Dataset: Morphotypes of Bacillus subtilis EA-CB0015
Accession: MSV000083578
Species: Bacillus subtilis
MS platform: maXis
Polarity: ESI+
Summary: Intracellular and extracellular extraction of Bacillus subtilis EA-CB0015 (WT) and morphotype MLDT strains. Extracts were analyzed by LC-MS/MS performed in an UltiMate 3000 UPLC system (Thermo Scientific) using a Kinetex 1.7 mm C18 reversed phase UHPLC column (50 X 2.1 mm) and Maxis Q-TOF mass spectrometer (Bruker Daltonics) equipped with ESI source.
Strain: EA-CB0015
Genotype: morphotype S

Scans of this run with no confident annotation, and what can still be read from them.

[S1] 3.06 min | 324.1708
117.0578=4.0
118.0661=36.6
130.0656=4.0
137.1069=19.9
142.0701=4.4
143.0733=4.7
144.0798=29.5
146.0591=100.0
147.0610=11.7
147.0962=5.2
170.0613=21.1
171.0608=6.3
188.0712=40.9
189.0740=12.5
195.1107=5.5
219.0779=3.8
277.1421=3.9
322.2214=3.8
Candidate ion formulas, none certain: C19H22N3O2+ (score 0.79, explains 68%). The first would be C19H21N3O2 as [M+H]+. If C19H22N3O2+: assigned ions: 188.0712 C11H10NO2+, 170.0613 C11H8NO+, 146.0591 C9H8NO+, 144.0798 C10H10N+, 137.1069 C8H13N2+, 118.0661 C8H8N+.

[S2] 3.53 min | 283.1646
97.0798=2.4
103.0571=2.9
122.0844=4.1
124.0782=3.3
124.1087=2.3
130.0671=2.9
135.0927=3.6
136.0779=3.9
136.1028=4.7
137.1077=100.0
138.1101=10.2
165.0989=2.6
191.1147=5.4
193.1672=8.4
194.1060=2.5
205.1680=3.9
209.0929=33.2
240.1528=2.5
Candidate ion formulas, none certain: C14H23N2O4+ (score 0.24, explains 57%). Neutral losses: C6H10O4 to 137.1077. By mass alone: 137.1077 C8H13N2+.

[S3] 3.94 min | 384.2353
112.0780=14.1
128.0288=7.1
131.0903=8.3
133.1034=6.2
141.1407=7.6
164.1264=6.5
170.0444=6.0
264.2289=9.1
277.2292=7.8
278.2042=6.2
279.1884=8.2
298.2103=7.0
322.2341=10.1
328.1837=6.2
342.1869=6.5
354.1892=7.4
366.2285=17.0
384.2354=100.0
Best ion formula, uncertain: C18H35NNaO6+. Another ion of the same compound would help confirm this.
